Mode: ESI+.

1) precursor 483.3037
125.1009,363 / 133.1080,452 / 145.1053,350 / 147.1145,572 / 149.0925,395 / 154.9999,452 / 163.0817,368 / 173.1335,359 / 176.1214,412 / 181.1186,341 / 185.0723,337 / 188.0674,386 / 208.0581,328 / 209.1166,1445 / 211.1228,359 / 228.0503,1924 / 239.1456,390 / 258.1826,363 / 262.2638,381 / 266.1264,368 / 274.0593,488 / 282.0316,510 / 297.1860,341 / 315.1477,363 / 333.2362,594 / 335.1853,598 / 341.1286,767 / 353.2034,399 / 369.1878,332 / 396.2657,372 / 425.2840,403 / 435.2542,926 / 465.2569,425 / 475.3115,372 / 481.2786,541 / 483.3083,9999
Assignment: Best ion formula, uncertain: C28H44NaO5+. This ion alone may not settle the call. Retention 5.9 min.

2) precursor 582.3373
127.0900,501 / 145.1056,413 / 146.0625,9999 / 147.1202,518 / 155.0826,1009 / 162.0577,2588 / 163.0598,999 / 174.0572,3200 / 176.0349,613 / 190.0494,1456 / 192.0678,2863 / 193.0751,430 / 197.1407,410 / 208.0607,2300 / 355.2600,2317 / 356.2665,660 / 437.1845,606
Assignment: The ion is C34H48NO7+. A better scan would help confirm this. Much of the strong signal is not assigned to this ion. Retention 6.0 min.

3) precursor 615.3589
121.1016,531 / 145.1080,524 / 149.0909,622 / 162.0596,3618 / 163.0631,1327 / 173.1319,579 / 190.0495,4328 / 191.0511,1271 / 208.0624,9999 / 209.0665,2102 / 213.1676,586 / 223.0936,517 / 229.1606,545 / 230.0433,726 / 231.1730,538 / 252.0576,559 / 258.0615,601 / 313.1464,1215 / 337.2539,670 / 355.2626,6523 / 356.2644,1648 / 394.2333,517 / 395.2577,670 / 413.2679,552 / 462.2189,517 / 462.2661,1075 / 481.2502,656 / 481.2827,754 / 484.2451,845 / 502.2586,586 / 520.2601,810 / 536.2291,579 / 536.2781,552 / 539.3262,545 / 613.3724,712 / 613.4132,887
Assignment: Small ions: 145.1080 C5H13N4O+, 121.1016 C9H13+. Formula: undetermined. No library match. Retention 6.1 min.

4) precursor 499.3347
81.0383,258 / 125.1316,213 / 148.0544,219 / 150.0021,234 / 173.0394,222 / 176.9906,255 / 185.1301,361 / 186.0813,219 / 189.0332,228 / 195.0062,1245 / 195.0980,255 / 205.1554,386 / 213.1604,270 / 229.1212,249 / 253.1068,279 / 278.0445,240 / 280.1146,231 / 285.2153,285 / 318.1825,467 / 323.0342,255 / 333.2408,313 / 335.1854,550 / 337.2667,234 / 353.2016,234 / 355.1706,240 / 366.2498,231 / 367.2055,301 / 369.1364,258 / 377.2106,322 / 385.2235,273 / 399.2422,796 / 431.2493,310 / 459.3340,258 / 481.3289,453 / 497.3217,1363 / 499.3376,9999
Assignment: Neutral losses: H2O to 481.3289. Small ions: 125.1316 C9H17+. Formula: undetermined. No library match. Retention 6.1 min.

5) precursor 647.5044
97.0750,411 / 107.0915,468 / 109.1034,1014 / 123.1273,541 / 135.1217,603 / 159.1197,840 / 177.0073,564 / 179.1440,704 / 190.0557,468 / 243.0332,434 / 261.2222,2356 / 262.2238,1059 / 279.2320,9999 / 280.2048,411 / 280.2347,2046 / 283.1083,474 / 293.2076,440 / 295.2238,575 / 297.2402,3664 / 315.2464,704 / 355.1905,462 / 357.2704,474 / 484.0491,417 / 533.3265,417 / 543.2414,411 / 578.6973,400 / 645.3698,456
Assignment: Best ion formula, uncertain: C36H71O9+. A better scan would help confirm this. (p = 0.85). Retention 6.1 min.
Chance of each structure for C36H70O9 [M+H]+: 15% O=C(O)CCCCCCCC(O)C(O)CCCCCCCCOC(=O)CCCCCCCC(O)C(O)CCCCCCCCO; 85% other

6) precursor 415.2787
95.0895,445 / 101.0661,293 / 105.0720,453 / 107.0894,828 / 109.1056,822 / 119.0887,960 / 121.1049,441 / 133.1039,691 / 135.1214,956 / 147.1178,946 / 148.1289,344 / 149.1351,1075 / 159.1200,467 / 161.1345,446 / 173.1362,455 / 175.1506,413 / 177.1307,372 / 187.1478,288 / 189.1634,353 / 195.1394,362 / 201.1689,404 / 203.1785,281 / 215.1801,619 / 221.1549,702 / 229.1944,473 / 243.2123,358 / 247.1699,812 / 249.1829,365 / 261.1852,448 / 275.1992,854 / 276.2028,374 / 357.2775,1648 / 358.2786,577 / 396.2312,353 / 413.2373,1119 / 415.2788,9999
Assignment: Small ions: 147.1178 C11H15+. Formula: undetermined. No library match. Retention 6.2 min.

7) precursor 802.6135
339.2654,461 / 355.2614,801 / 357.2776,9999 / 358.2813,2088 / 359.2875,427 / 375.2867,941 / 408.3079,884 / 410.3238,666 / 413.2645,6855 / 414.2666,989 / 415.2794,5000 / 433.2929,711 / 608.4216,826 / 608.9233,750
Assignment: Best ion formula, uncertain: C48H84NO8+. This ion alone may not settle the call. Much of the strong signal is not assigned to this ion. Retention 6.2 min.

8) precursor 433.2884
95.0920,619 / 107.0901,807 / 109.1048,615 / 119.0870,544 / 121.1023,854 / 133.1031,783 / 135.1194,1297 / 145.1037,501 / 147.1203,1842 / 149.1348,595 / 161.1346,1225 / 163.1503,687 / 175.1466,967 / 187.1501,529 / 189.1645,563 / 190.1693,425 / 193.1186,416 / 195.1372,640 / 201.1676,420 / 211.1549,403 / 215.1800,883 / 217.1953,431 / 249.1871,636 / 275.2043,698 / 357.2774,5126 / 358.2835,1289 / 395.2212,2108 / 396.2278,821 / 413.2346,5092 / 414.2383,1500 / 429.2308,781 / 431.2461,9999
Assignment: Best ion formula, uncertain: C24H42NaO5+. This ion alone may not settle the call. Much of the strong signal is not assigned to this ion. Retention 6.2 min.

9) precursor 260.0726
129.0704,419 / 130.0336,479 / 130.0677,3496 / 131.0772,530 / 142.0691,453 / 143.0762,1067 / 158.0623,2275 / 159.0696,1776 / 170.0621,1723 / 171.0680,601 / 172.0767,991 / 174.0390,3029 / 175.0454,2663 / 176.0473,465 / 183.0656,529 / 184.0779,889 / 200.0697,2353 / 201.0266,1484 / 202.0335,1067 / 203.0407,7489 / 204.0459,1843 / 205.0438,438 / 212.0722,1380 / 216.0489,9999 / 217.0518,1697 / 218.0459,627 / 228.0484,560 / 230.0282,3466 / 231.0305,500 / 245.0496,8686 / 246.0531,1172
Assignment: Neutral losses: CH4S to 212.0722. Likely formula C14H13NO2S ([M+H]+, ion C14H14NO2S+). (p = 0.85). Retention 6.3 min.

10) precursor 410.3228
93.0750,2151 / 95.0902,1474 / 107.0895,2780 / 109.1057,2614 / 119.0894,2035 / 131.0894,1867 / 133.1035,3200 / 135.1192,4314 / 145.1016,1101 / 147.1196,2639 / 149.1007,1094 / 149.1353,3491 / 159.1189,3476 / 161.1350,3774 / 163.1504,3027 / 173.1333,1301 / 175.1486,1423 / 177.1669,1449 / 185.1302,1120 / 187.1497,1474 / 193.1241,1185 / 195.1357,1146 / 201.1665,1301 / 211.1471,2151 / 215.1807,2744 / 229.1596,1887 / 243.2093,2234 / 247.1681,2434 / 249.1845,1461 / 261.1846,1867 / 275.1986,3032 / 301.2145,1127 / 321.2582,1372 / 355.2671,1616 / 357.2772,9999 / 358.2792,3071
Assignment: The ion is C24H44NO4+. A better scan would help confirm this. Much of the strong signal is not assigned to this ion. Retention 6.3 min.

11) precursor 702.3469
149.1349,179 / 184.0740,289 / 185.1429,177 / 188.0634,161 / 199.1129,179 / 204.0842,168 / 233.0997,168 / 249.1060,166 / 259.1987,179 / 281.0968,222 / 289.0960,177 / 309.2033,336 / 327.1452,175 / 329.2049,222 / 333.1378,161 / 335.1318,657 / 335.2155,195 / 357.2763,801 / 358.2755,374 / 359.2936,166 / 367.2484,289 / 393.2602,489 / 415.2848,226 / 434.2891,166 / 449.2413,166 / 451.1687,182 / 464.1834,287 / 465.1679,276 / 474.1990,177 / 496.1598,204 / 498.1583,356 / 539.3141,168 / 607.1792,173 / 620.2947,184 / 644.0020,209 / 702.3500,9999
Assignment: Tentative formulas, best first: C41H47F3N3O4+, score 0.89. The first would be C41H46F3N3O4 as [M+H]+. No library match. Retention 6.3 min.

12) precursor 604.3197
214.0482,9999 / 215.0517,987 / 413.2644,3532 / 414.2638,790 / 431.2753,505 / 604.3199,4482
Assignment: Best ion formula, uncertain: C34H47NNaO7+. (p = 0.64). Retention 6.3 min.
Chance of each structure for C34H47NO7 [M+Na]+: 23% CC(CCC(=O)O)C1CCC2C3C(O)CC4CC(OC(=O)CC5C(=O)Nc6ccccc65)CCC4(C)C3CC(O)C12C (in silico); 77% other

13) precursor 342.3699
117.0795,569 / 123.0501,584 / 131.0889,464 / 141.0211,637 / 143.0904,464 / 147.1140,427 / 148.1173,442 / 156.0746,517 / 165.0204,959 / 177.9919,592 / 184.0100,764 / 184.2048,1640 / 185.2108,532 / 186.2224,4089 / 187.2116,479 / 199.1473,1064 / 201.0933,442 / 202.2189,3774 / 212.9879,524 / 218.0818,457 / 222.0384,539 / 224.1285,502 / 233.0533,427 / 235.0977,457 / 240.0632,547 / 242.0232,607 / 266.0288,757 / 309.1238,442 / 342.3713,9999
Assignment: Best ion formula, uncertain: C22H48NO+. Retention 6.3 min.

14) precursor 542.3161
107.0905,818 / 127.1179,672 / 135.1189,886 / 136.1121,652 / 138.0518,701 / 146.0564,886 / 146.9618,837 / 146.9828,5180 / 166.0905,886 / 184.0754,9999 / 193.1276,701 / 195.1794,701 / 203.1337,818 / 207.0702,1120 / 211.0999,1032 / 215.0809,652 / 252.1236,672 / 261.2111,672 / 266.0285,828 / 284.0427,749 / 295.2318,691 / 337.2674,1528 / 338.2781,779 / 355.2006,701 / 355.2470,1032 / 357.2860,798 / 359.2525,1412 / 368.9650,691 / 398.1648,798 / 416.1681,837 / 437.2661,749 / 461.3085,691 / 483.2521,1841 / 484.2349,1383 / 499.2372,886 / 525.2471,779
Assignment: A weak lead: LPC 20:5, C28H48NO7P, [M+H]+. A better scan would help confirm this. (p = 0.65). Retention 6.3 min.

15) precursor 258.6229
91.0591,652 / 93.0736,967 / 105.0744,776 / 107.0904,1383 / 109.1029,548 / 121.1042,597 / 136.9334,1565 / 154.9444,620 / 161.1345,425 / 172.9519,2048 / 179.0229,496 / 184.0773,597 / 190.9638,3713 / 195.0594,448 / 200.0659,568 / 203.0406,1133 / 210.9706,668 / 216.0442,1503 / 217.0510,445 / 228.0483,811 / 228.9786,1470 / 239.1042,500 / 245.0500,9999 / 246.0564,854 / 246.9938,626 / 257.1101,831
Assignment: Reads as inorganic or metal-containing ion. A better scan would help confirm this. (p = 0.78). Retention 6.3 min.

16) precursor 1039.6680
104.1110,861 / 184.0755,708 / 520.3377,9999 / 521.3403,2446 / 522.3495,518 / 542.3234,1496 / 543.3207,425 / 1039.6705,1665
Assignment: Best ion formula, uncertain: C52H101N2O14P2+. Much of the strong signal is not assigned to this ion. Retention 6.4 min.

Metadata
Organism or sample type: Mus musculus
Instrument: maXis 4G
Extract: methanol-water (7:3)
Material: feces
Time: time point 2
Treatment: glycocholic acid gavage
Project: Bile acids gavage experiment
MassIVE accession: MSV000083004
